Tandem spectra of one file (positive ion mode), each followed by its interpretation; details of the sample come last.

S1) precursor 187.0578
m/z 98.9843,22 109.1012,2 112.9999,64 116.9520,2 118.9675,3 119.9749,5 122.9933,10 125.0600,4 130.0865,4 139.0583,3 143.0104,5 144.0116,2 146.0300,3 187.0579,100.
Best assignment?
Best ion formula, uncertain: C6H12NaO5+. This scan alone may not settle the call. tR 0.7 min.

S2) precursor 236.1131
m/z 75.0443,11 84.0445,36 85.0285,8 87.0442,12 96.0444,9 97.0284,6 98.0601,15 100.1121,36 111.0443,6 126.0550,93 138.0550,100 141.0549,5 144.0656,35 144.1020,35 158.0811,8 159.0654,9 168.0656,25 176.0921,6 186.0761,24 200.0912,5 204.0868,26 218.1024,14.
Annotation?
Likely Methyl 2-acetamido-2-deoxy-glucopyranoside, COC1OC(CO)C(O)C(O)C1NC(C)=O or a close isomer (C9H17NO6, [M+H]+). Likely class: Organooxygen compounds. (p = 0.75). tR 0.8 min.
Annotated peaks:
75.0443 = C3H7O2+
84.0445 = C4H6NO+
85.0285 = C4H5O2+
87.0442 = C4H7O2+
96.0444 = C5H6NO+
97.0284 = C5H5O2+
98.0601 = C5H8NO+
100.1121 = C6H14N+
111.0443 = C6H7O2+
126.0550 = C6H8NO2+
138.0550 = C7H8NO2+
141.0549 = C7H9O3+
144.0656 = C6H10NO3+
144.1020 = C7H14NO2+
158.0811 = C7H12NO3+
159.0654 = C7H11O4+
168.0656 = C8H10NO3+
176.0921 = C7H14NO4+
186.0761 = C8H12NO4+
200.0912 = C9H14NO4+
204.0868 = C8H14NO5+
218.1024 = C9H16NO5+

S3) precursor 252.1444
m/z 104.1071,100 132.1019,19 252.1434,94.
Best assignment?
C10H22NO6+; most likely C10H22NO6 as [M]+. No structure assigned. (p = 0.78). tR 0.8 min.
Annotated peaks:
104.1071 = C5H14NO+
132.1019 = C6H14NO2+
252.1434 = C10H22NO6+ precursor
Ranked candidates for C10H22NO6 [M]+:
C[N+](C)(C)CCOC(=O)C(O)C(O)C(O)CO (in silico) 20%
not listed 80%

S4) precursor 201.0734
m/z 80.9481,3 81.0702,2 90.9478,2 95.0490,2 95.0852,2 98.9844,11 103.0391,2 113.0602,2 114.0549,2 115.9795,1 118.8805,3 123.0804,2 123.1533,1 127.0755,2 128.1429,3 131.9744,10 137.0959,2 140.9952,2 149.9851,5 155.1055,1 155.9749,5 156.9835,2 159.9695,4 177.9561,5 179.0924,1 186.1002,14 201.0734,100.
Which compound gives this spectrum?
Best ion formula, uncertain: C7H14NaO5+. This scan alone may not settle the call. tR 0.8 min.

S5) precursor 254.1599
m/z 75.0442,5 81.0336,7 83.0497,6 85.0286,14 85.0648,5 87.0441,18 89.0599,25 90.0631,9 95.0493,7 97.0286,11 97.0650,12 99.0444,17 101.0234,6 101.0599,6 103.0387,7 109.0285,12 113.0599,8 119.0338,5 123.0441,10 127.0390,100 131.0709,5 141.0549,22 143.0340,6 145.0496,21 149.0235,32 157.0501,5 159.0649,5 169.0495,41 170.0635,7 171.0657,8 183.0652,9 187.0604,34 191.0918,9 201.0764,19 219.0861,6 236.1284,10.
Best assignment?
Best ion formula, uncertain: C10H24NO6+. Another ion of the same compound would help confirm this. (p = 0.61). tR 0.9 min.
Annotated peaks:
75.0442 = C3H7O2+
81.0336 = C5H5O+
83.0497 = C5H7O+
85.0286 = C4H5O2+
85.0648 = C5H9O+
87.0441 = C4H7O2+
89.0599 = C4H9O2+
95.0493 = C6H7O+
97.0286 = C5H5O2+
97.0650 = C6H9O+
99.0444 = C5H7O2+
101.0234 = C4H5O3+
101.0599 = C5H9O2+
103.0387 = C4H7O3+
109.0285 = C6H5O2+
113.0599 = C6H9O2+
119.0338 = C4H7O4+
123.0441 = C7H7O2+
127.0390 = C6H7O3+
131.0709 = C6H11O3+
141.0549 = C7H9O3+
159.0649 = C7H11O4+
191.0918 = C8H15O5+

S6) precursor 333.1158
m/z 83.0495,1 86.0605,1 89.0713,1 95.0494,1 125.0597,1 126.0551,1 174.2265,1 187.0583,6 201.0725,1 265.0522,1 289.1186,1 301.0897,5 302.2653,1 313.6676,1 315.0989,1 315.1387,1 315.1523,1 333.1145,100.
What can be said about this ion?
Losses from the precursor: CH4O to 301.0897, C5H8 to 265.0522, C5H8O4 to 201.0725, C6H10O4 to 187.0583. Small ions: 126.0551 C6H8NO2+, 125.0597 C7H9O2+, 95.0494 C6H7O+, 89.0713 C3H9N2O+, 86.0605 C4H8NO+, 83.0495 C5H7O+. tR 1.1 min.

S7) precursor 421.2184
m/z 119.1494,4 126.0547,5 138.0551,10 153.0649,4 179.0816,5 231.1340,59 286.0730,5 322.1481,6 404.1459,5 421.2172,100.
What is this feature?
Small ions: 138.0551 C7H8NO2+, 126.0547 C6H8NO2+. Formula candidates: C18H33N2O9+ (score 0.26, explains 58%). tR 1.2 min.

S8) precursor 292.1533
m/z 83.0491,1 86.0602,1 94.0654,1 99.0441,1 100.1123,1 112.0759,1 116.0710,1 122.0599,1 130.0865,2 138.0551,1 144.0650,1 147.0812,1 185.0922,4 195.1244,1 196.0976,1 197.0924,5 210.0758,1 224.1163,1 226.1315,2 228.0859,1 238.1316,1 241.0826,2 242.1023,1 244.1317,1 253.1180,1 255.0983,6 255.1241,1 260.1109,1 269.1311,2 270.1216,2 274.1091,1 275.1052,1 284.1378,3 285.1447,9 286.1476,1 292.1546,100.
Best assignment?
Small ions: 138.0551 C7H8NO2+, 130.0865 C6H12NO2+, 122.0599 C7H8NO+, 116.0710 C5H10NO2+, 112.0759 C6H10NO+, 100.1123 C6H14N+, 99.0441 C5H7O2+, 94.0654 C6H8N+, 86.0602 C4H8NO+, 83.0491 C5H7O+. tR 1.2 min.

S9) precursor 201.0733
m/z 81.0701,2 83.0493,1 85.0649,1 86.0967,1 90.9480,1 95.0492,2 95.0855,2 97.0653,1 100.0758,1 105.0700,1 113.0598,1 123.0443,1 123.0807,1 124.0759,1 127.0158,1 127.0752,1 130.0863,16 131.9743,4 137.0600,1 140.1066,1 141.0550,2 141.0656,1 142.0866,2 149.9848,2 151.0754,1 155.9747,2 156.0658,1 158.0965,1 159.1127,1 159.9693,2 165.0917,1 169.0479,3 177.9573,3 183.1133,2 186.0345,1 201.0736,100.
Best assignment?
Best ion formula, uncertain: C7H14NaO5+. The call may need more than this one scan. tR 1.3 min.

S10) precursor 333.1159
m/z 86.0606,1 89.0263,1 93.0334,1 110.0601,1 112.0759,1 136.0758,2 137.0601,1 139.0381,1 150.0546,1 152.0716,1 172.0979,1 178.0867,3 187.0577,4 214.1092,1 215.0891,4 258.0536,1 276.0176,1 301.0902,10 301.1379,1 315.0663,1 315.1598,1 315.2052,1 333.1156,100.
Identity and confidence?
Losses from the precursor: CH4O to 301.0902, C6H10O4 to 187.0577. Small ions: 150.0546 C8H8NO2+, 137.0601 C8H9O2+, 136.0758 C8H10NO+, 112.0759 C6H10NO+, 110.0601 C6H8NO+, 93.0334 C6H5O+, 86.0606 C4H8NO+. tR 1.3 min.

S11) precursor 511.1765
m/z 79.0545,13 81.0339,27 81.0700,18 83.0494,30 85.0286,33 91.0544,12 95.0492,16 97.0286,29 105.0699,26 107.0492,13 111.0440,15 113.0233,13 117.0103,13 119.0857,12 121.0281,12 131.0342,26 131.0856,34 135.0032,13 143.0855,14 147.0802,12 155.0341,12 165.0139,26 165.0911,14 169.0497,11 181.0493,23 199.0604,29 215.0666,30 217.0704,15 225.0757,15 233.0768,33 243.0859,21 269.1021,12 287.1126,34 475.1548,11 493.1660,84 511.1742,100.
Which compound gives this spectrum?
Losses from the precursor: H2O to 493.1660, 2 H2O to 475.1548. Formula candidates: C19H31N2O14+ (score 0.76, explains 100%). If C19H31N2O14+: assigned ions: 493.1660 C19H29N2O13+, 475.1548 C19H27N2O12+, 287.1126 C13H19O7+, 269.1021 C13H17O6+, 243.0859 C11H15O6+, 233.0768 C8H13N2O6+, 225.0757 C11H13O5+, 217.0704 C9H13O6+, 215.0666 C8H11N2O5+, 199.0604 C9H11O5+, 181.0493 C9H9O4+, 169.0497 C8H9O4+, 165.0911 C10H13O2+, 165.0139 C3H5N2O6+, 155.0341 C7H7O4+, 147.0802 C10H11O+, 143.0855 C11H11+, 135.0032 C2H3N2O5+, 131.0856 C10H11+, 131.0342 C5H7O4+, 121.0281 C7H5O2+, 119.0857 C9H11+, 113.0233 C5H5O3+, 111.0440 C6H7O2+, 107.0492 C7H7O+, 105.0699 C8H9+, 97.0286 C5H5O2+, 95.0492 C6H7O+, 91.0544 C7H7+, 85.0286 C4H5O2+, 83.0494 C5H7O+, 81.0700 C6H9+, 81.0339 C5H5O+, 79.0545 C6H7+. tR 1.3 min.

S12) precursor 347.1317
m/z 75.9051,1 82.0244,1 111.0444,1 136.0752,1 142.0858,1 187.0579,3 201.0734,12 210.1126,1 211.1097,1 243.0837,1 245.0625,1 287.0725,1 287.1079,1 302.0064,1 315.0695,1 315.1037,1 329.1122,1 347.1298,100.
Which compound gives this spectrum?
C13H24NaO9+; most likely C13H24O9 as [M+Na]+. No structure assigned. Another ion of the same compound would help confirm this. (p = 0.83). tR 1.4 min.
Annotated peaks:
111.0444 = C6H7O2+
187.0579 = C6H12NaO5+
201.0734 = C7H14NaO5+
243.0837 = C9H16NaO6+
245.0625 = C8H14NaO7+
347.1298 = C13H24NaO9+ precursor

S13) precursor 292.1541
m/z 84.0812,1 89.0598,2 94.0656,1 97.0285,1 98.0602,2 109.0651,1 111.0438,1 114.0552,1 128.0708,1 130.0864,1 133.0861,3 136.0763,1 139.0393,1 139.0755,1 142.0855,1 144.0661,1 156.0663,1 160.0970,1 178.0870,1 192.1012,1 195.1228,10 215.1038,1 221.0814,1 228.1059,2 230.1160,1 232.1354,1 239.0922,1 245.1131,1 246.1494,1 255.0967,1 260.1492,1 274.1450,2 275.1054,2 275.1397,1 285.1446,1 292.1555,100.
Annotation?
Small ions: 160.0970 C7H14NO3+, 144.0661 C6H10NO3+, 139.0755 C8H11O2+, 139.0393 C7H7O3+, 136.0763 C8H10NO+, 133.0861 C6H13O3+, 130.0864 C6H12NO2+, 128.0708 C6H10NO2+, 114.0552 C5H8NO2+, 111.0438 C6H7O2+, 109.0651 C7H9O+, 98.0602 C5H8NO+, 97.0285 C5H5O2+, 94.0656 C6H8N+, 89.0598 C4H9O2+, 84.0812 C5H10N+. tR 1.4 min.

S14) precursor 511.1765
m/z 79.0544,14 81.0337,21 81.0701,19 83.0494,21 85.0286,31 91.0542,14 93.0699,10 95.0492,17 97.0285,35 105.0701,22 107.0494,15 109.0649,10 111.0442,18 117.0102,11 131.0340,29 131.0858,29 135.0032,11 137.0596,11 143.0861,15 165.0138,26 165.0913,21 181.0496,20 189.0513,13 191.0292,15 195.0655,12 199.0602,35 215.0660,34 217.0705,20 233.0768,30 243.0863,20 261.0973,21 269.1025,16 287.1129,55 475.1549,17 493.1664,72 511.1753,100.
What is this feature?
Losses from the precursor: H2O to 493.1664, 2 H2O to 475.1549. Formula candidates: C19H31N2O14+ (score 0.80, explains 95%); C21H36O10PS+ (score 0.09, explains 100%). If C19H31N2O14+: fragment formulas: 493.1664 C19H29N2O13+, 475.1549 C19H27N2O12+, 287.1129 C13H19O7+, 269.1025 C13H17O6+, 261.0973 C11H17O7+, 243.0863 C11H15O6+, 233.0768 C8H13N2O6+, 217.0705 C9H13O6+, 215.0660 C8H11N2O5+, 199.0602 C9H11O5+, 195.0655 C10H11O4+, 191.0292 C5H7N2O6+, 189.0513 C6H9N2O5+, 181.0496 C9H9O4+, 165.0913 C10H13O2+, 165.0138 C3H5N2O6+, 143.0861 C11H11+, 137.0596 C8H9O2+, 135.0032 C2H3N2O5+, 131.0858 C10H11+, 131.0340 C5H7O4+, 111.0442 C6H7O2+, 109.0649 C7H9O+, 107.0494 C7H7O+, 105.0701 C8H9+, 97.0285 C5H5O2+, 95.0492 C6H7O+, 93.0699 C7H9+, 91.0542 C7H7+, 85.0286 C4H5O2+, 83.0494 C5H7O+, 81.0701 C6H9+, 81.0337 C5H5O+, 79.0544 C6H7+. tR 1.4 min.

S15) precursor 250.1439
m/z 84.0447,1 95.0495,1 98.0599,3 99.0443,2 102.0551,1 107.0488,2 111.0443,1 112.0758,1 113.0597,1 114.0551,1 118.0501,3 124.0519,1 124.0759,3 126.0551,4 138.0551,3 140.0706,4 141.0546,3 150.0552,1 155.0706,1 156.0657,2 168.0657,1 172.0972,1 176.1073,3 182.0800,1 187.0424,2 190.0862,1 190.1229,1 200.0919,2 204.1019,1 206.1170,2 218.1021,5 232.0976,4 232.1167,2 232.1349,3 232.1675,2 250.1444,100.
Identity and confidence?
Composition C14H20NO3+; not identified further. (p = 0.91). tR 1.4 min.
Annotated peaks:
84.0447 = C4H6NO+
95.0495 = C6H7O+
98.0599 = C5H8NO+
99.0443 = C5H7O2+
102.0551 = C4H8NO2+
107.0488 = C7H7O+
111.0443 = C6H7O2+
112.0758 = C6H10NO+
113.0597 = C6H9O2+
114.0551 = C5H8NO2+
118.0501 = C4H8NO3+
124.0519 = C7H8O2+•
124.0759 = C7H10NO+
126.0551 = C6H8NO2+
138.0551 = C7H8NO2+
140.0706 = C7H10NO2+
141.0546 = C7H9O3+
150.0552 = C8H8NO2+
155.0706 = C8H11O3+
156.0657 = C7H10NO3+
168.0657 = C8H10NO3+
172.0972 = C8H14NO3+
176.1073 = C11H14NO+
190.0862 = C11H12NO2+
190.1229 = C12H16NO+
204.1019 = C12H14NO2+
206.1170 = C12H16NO2+
250.1444 = C14H20NO3+ precursor

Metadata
Instrument: Q Exactive
Study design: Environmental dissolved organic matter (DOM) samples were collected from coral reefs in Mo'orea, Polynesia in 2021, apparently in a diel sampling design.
Run type: standard
Material: DOM standard
Study: Moorea2021 Diel PearlJam Recharge
MassIVE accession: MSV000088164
